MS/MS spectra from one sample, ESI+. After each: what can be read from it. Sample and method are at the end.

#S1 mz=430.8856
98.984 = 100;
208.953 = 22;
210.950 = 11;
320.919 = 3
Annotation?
Likely inorganic or metal-containing ion. It comes off at 0.1 min.

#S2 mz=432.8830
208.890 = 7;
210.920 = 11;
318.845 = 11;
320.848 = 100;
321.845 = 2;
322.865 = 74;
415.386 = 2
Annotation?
Likely inorganic or metal-containing ion. This scan alone may not settle the call. It comes off at 0.1 min.

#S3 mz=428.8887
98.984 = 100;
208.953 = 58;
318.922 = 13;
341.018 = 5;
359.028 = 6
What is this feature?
Likely inorganic or metal-containing ion. It comes off at 0.1 min.

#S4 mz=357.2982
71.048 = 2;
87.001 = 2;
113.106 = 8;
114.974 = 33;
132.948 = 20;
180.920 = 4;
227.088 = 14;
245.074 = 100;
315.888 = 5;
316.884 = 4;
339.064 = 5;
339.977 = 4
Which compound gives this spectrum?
Best ion formula, uncertain: C21H41O4+. This scan alone may not settle the call. Some main peaks are unassigned, so the spectrum may be mixed. It comes off at 0.1 min.

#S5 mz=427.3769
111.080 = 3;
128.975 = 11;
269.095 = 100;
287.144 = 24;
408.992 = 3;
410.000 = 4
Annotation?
The ion is C26H51O4+. This scan alone may not settle the call. Some main peaks are unassigned, so the spectrum may be mixed. It comes off at 0.2 min.

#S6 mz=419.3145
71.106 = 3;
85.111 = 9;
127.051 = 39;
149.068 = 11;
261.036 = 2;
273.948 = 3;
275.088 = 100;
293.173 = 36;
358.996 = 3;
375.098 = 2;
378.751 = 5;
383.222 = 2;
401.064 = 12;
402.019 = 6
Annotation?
Best ion formula, uncertain: C26H43O4+. This scan alone may not settle the call. Some main peaks are unassigned, so the spectrum may be mixed. It comes off at 0.3 min.

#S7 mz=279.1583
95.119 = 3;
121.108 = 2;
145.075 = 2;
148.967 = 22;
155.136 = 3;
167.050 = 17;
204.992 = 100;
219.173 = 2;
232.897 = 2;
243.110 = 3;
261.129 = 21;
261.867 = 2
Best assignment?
Best ion formula, uncertain: C16H23O4+. This scan alone may not settle the call. Some main peaks are unassigned, so the spectrum may be mixed. It comes off at 0.4 min.

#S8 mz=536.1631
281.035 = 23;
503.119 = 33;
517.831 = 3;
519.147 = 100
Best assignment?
Likely siloxane background ion. This scan alone may not settle the call. It comes off at 0.4 min.

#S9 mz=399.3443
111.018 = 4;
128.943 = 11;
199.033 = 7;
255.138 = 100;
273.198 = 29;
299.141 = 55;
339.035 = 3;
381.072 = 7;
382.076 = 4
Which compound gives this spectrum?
Best ion formula, uncertain: C24H47O4+. This scan alone may not settle the call. Some main peaks are unassigned, so the spectrum may be mixed. It comes off at 0.6 min.

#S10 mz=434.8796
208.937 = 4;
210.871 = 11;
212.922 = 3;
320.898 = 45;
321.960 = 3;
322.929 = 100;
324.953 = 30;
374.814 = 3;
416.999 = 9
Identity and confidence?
Likely inorganic or metal-containing ion. It comes off at 0.7 min.

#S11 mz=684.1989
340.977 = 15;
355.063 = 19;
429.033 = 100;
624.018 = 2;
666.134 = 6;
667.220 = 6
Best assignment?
Likely siloxane background ion. This scan alone may not settle the call. It comes off at 0.7 min.

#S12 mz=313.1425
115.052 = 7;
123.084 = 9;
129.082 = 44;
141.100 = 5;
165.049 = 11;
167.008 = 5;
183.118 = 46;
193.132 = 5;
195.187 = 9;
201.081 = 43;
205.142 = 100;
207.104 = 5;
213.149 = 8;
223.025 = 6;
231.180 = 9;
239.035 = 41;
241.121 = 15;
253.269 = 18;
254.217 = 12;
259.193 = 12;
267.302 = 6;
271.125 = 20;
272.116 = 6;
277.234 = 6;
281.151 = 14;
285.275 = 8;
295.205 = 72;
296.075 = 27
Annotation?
Best ion formula, uncertain: C19H21O4+. This scan alone may not settle the call. Some main peaks are unassigned, so the spectrum may be mixed. It comes off at 1.1 min.

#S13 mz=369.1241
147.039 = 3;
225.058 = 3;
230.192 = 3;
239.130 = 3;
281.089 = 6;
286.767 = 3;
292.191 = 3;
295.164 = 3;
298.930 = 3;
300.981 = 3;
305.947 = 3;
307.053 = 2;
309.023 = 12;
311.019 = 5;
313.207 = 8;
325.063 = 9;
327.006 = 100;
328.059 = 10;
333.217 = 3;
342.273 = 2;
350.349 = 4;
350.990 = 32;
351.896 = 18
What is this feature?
Best ion formula, uncertain: C21H22O4P+. This scan alone may not settle the call. Some main peaks are unassigned, so the spectrum may be mixed. It comes off at 1.1 min.

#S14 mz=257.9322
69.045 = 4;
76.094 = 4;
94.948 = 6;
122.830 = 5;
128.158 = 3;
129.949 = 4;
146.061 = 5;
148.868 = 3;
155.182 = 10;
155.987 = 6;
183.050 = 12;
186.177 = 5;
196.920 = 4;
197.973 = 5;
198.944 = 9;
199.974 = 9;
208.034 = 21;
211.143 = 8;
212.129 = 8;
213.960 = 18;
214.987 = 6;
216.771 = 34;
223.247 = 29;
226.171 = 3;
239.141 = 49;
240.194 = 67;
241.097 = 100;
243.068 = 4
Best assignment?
Likely inorganic or metal-containing ion. This scan alone may not settle the call. It comes off at 1.2 min.

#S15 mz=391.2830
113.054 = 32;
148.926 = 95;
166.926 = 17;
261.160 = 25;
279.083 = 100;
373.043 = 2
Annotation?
Best ion formula, uncertain: C24H39O4+. This scan alone may not settle the call. Some main peaks are unassigned, so the spectrum may be mixed. It comes off at 1.2 min.

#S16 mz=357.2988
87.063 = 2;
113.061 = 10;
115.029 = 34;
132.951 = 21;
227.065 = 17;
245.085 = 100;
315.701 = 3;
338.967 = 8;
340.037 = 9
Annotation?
The ion is C21H41O4+. This scan alone may not settle the call. Some main peaks are unassigned, so the spectrum may be mixed. It comes off at 1.2 min.

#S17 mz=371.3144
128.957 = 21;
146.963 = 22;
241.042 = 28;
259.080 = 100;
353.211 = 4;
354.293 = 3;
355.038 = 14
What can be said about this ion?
The ion is C22H43O4+. This scan alone may not settle the call. Some main peaks are unassigned, so the spectrum may be mixed. It comes off at 1.3 min.

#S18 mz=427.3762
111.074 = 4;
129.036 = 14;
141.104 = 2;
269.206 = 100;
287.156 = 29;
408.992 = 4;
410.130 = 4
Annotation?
The ion is C26H51O4+. This scan alone may not settle the call. Some main peaks are unassigned, so the spectrum may be mixed. It comes off at 1.4 min.

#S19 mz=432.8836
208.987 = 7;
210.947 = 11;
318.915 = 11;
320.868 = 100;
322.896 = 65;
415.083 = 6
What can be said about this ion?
Likely inorganic or metal-containing ion. This scan alone may not settle the call. It comes off at 1.4 min.

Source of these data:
Organism: Homo sapiens
Instrument: LTQ Orbitrap Velos
Strain: Calu-3
Extract: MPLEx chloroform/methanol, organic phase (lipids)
Treatment: pandemic H1N1 influenza virus (Cal04)
Material: cultured lung cells, lipid extract
Time: 12 h
Method: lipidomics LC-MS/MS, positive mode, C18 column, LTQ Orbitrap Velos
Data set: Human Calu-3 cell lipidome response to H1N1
Keywords: omics, lipidomics, H7N9
